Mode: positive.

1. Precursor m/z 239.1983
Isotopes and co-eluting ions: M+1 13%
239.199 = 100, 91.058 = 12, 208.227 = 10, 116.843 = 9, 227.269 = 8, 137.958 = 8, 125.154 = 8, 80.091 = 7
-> Likely siloxane background ion. A better scan would help confirm this. Confidence 0.93. RT 6.4 min. Energy setting: 35.

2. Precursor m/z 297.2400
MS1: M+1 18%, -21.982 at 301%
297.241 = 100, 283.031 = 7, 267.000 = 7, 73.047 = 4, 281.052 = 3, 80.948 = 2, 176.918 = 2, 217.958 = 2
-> Ion formula C16H34NaO3+; adduct and structure open. Another ion of the same compound would help confirm this. RT 6.5 min. Energy setting: 35.

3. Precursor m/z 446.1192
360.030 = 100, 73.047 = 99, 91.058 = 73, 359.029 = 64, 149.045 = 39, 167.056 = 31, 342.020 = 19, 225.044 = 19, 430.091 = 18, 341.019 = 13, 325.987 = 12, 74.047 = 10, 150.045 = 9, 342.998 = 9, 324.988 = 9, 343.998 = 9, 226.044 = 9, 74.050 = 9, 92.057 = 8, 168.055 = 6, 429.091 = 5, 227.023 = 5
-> Likely siloxane background ion. Confidence 0.95. RT 6.4 min. Energy setting: 35.

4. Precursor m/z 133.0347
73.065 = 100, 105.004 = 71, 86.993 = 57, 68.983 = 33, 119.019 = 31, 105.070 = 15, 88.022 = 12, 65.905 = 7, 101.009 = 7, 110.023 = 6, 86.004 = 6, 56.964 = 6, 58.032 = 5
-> Probably not a sample metabolite as such: magnesium adduct ion, MgC3H9O4+. Confidence 0.97. The spectrum may be mixed. RT 6.5 min. Energy setting: 35.

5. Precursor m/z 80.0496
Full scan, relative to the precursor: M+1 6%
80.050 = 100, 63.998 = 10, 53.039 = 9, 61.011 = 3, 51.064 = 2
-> Tentative composition C5H6N+. May be an in-source fragment. RT 6.5 min. Energy setting: 35.

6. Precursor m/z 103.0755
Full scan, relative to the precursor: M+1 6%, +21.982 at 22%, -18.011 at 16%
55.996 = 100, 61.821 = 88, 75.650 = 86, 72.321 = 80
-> Tentative composition C5H11O2+. Another ion of the same compound would help confirm this. Some main peaks are unassigned, so the spectrum may be mixed. RT 6.5 min. Energy setting: 35.

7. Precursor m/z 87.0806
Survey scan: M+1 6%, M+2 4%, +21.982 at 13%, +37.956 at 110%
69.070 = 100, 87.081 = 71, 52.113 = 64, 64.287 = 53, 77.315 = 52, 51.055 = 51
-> Ion formula C5H11O+; adduct and structure open. Some main peaks are unassigned, so the spectrum may be mixed. RT 6.4 min. Energy setting: 35.

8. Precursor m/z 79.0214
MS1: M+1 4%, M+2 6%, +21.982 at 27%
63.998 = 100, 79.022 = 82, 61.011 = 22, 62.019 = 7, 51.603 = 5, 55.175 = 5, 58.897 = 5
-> Dimethyl sulfoxide, C[S+](C)[O-]; C2H6OS, [M+H]+. No standard was run. Confidence 0.90. RT 6.5 min. Energy setting: 35.
Candidates for C2H6OS [M+H]+, with the chance of each: 0.90 Dimethyl sulfoxide, C[S+](C)[O-]; 0.10 none of these
Peak assignments: 61.011: C2H5S+; 79.022: precursor

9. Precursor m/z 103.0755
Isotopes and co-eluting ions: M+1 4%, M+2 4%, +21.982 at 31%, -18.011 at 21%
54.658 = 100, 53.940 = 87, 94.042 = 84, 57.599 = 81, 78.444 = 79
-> Tentative composition C5H11O2+. A better scan would help confirm this. Some main peaks are unassigned, so the spectrum may be mixed. RT 6.5 min. Energy setting: 35.

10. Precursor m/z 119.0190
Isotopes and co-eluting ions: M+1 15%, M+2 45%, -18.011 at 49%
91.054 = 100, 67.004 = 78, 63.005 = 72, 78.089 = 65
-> Probably not a sample metabolite as such: magnesium adduct ion, MgC2H7O4+. A better scan would help confirm this. Confidence 0.72. RT 6.5 min. Energy setting: 35.

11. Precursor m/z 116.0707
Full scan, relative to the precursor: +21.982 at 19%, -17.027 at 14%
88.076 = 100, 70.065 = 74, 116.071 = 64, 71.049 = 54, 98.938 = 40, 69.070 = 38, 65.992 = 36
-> C5H10NO2+; most likely C5H9NO2 as [M+H]+. No structure assigned. Confidence 0.80. RT 6.4 min. Energy setting: 35.
Peak assignments: 70.065: C4H8N+; 71.049: C4H7O+; 88.076: C4H10NO+; 116.071: precursor

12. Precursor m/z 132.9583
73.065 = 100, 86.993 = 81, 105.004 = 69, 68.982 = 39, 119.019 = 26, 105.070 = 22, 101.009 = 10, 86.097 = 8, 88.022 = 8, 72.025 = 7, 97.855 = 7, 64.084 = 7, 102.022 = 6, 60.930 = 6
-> No formula scored well. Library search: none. The spectrum may be mixed. RT 6.4 min. Energy setting: 35.

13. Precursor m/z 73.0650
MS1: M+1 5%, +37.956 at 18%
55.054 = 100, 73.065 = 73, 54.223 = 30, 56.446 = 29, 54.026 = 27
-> Ion formula C4H9O+; adduct and structure open. A better scan would help confirm this. Confidence 0.98. RT 6.5 min. Energy setting: 35.
Candidates for C4H8O [M+H]+, with the chance of each: 0.13 2-methylpropanal, CC(C)C=O; 0.08 Butanone, CCC(C)=O; 0.04 Butanal, CCCC=O; 0.75 none of these
Peak assignments: 55.054: C4H7+; 73.065: precursor

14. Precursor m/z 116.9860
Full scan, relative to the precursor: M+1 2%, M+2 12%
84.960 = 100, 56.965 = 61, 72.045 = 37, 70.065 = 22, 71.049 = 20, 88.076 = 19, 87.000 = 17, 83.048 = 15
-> Likely inorganic or metal-containing ion. A better scan would help confirm this. Confidence 0.78. RT 6.5 min. Energy setting: 35.

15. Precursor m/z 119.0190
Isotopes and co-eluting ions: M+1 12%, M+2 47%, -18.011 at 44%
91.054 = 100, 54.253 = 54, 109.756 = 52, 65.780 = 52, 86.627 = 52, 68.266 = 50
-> Probably not a sample metabolite as such: magnesium adduct ion, MgC2H7O4+. A better scan would help confirm this. Confidence 0.73. RT 6.4 min. Energy setting: 35.

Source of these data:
Sample origin: Vibrio cholerae
Instrument: Thermo Fusion Orbitrap
Study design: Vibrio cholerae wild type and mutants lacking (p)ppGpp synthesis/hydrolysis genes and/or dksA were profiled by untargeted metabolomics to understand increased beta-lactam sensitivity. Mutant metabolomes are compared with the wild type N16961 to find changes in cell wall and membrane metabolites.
Strain: N16961 background
Method: rp pos
Material: bacterial cells
Run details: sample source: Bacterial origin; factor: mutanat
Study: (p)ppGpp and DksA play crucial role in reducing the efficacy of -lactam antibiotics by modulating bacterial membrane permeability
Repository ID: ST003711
